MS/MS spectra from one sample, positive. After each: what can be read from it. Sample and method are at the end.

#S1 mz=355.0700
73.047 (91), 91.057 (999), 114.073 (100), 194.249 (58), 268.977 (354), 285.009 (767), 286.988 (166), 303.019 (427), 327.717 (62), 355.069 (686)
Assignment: Reads as siloxane background ion. This scan alone may not settle the call. Confidence 0.93. Retention 0.2 min.

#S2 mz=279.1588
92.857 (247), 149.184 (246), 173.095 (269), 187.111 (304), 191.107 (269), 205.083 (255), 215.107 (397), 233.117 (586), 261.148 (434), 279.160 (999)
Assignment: Likely formula C16H22O4 ([M+H]+, ion C16H23O4+). Confidence 0.81. Retention 0.2 min.
Candidates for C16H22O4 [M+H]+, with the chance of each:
ethyl 3-[4-(3-ethoxy-3-oxopropyl)phenyl]propanoate, CCOC(=O)CCc1ccc(CCC(=O)OCC)cc1, p=12%
4-tert-butyl-2-(3-ethoxy-3-oxopropyl)benzoic acid, CCOC(=O)CCc1cc(C(C)(C)C)ccc1C(=O)O, p=4%
ethyl 6-(2-ethoxyphenyl)-6-oxohexanoate, CCOC(=O)CCCCC(=O)c1ccccc1OCC, p=4%
other, p=80%
Peak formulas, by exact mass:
173.095 = C12H13O+
187.111 = C13H15O+
191.107 = C12H15O2+
233.117 = C14H17O3+
261.148 = C16H21O3+
279.160 = C16H23O4+ precursor

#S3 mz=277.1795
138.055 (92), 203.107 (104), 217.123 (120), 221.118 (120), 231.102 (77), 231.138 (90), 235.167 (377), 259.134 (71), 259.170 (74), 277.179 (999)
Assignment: Composition C17H25O3+; not identified further. This scan alone may not settle the call. Retention 0.3 min.

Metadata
Source given for the study: environmental samples
Instrument: LTQ Orbitrap Elite
Material: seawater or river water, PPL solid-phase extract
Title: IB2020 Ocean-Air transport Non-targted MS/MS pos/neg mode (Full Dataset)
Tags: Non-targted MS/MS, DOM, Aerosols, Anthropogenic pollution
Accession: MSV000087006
